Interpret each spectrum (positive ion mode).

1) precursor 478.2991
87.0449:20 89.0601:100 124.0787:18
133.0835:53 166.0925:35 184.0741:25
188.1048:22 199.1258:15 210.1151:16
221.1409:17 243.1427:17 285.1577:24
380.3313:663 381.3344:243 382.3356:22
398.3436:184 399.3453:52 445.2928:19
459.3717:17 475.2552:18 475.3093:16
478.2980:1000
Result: Precursor loses SO3 to 398.3436. Ion formula probably C27H44NO4S+. Likely class: Steroids and steroid derivatives. (p = 0.63). Observed at 4.0 min.

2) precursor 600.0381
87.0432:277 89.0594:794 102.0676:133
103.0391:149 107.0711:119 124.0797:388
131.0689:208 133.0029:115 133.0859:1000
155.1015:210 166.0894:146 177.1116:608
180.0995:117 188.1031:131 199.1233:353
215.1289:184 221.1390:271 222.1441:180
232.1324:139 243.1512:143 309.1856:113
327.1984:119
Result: By mass alone: 133.0859 C6H13O3+, 89.0594 C4H9O2+, 87.0432 C4H7O2+. Often a marker: 133.0859 (polyethylene glycol unit), 89.0594 (polyethylene glycol unit); isomers are possible. Observed at 4.0 min.

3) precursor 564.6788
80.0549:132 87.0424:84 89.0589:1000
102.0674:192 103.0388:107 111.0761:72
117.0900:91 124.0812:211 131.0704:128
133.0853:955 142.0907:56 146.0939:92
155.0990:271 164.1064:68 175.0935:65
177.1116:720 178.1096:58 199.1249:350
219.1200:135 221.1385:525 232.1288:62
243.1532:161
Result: By mass alone: 131.0704 C6H11O3+, 103.0388 C4H7O3+, 89.0589 C4H9O2+. Often a marker: 89.0589 (polyethylene glycol unit); isomers are possible. Observed at 4.0 min.

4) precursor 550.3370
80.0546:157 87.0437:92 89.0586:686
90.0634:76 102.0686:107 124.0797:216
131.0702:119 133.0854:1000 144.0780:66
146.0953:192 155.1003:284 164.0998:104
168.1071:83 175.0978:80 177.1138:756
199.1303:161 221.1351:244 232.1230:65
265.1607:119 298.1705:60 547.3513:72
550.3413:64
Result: By mass alone: 146.0953 C10H12N+, 89.0586 C4H9O2+, 87.0437 C4H7O2+. Often a marker: 89.0586 (polyethylene glycol unit); isomers are possible. Observed at 3.9 min.

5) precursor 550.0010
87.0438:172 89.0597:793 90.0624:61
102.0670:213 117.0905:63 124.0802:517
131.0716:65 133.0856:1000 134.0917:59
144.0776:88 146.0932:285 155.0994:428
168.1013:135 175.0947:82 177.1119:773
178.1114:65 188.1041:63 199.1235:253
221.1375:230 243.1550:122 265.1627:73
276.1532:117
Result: By mass alone: 89.0597 C4H9O2+, 87.0438 C4H7O2+. Often a marker: 89.0597 (polyethylene glycol unit); isomers are possible. Observed at 3.9 min.

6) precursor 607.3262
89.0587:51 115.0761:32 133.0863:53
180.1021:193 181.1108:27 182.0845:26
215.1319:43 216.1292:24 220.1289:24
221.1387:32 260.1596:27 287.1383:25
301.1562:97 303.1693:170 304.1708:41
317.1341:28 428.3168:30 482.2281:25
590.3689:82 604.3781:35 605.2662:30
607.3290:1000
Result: Ion formula probably C27H52NaO13+. This ion alone may not settle the call. Observed at 4.0 min.

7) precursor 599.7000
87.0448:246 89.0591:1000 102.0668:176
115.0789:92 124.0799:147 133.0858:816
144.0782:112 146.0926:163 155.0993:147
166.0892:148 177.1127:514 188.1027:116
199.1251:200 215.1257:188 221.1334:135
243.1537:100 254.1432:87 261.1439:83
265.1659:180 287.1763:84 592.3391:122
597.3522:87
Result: By mass alone: 89.0591 C4H9O2+, 87.0448 C4H7O2+. Often a marker: 89.0591 (polyethylene glycol unit); isomers are possible. Observed at 4.0 min.

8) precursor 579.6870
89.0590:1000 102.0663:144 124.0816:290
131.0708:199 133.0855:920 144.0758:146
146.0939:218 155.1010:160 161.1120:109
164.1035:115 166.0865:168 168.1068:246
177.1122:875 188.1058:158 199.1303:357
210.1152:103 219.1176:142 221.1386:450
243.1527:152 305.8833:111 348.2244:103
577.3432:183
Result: By mass alone: 144.0758 C5H10N3O2+, 131.0708 C6H11O3+, 89.0590 C4H9O2+. Often a marker: 89.0590 (polyethylene glycol unit); isomers are possible. Observed at 4.0 min.

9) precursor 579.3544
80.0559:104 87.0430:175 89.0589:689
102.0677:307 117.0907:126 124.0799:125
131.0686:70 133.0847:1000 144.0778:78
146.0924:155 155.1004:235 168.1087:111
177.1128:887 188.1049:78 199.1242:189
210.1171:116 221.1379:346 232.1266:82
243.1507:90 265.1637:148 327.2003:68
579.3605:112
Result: Ion formula probably C32H51O9+. A better scan would help confirm this. (p = 0.84). Observed at 4.0 min.

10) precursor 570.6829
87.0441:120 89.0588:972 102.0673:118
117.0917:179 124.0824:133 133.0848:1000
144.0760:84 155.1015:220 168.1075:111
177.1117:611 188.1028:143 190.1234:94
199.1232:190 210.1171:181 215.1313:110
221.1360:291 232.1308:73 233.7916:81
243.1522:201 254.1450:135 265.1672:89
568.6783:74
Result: By mass alone: 117.0917 C6H13O2+, 89.0588 C4H9O2+, 87.0441 C4H7O2+. Often a marker: 89.0588 (polyethylene glycol unit); isomers are possible. Observed at 3.9 min.

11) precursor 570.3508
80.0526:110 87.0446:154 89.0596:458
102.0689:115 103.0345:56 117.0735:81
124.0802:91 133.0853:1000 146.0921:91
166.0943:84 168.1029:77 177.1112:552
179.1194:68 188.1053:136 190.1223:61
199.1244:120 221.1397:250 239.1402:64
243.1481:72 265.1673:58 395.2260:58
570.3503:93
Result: Ion formula probably C26H52NO12+. A better scan would help confirm this. (p = 0.75). Observed at 4.0 min.

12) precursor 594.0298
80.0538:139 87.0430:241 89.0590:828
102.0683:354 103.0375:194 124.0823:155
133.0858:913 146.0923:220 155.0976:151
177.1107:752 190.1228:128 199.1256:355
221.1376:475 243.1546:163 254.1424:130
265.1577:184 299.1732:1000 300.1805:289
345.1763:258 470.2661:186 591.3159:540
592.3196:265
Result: By mass alone: 89.0590 C4H9O2+, 87.0430 C4H7O2+. Often a marker: 89.0590 (polyethylene glycol unit); isomers are possible. Observed at 4.0 min.

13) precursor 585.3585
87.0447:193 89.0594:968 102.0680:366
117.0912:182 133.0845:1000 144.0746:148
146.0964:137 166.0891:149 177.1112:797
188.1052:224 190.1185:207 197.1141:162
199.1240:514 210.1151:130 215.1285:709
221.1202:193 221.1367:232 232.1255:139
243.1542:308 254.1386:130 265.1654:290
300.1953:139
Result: By mass alone: 117.0912 C6H13O2+, 89.0594 C4H9O2+, 87.0447 C4H7O2+. Often a marker: 89.0594 (polyethylene glycol unit); isomers are possible. Observed at 4.0 min.

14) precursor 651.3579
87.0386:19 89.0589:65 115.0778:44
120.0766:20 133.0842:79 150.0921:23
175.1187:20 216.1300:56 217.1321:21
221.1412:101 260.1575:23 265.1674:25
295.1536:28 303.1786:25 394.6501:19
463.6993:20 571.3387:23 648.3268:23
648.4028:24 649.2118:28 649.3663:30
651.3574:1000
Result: Ion formula probably C29H56NaO14+. This ion alone may not settle the call. Observed at 4.0 min.

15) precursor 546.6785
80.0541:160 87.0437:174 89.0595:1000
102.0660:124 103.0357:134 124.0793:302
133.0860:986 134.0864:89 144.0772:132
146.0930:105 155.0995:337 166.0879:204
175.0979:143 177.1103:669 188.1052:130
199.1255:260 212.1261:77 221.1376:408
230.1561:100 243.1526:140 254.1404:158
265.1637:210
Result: By mass alone: 133.0860 C6H13O3+, 89.0595 C4H9O2+, 87.0437 C4H7O2+. Often a marker: 133.0860 (polyethylene glycol unit), 89.0595 (polyethylene glycol unit); isomers are possible. Observed at 3.9 min.

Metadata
Source: Homo sapiens
MS platform: maXis
Study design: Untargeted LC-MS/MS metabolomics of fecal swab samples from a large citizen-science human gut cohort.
Clinical group: healthy
Material: feces
Extract: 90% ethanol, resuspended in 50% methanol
Title: AmericanGut3K dataset
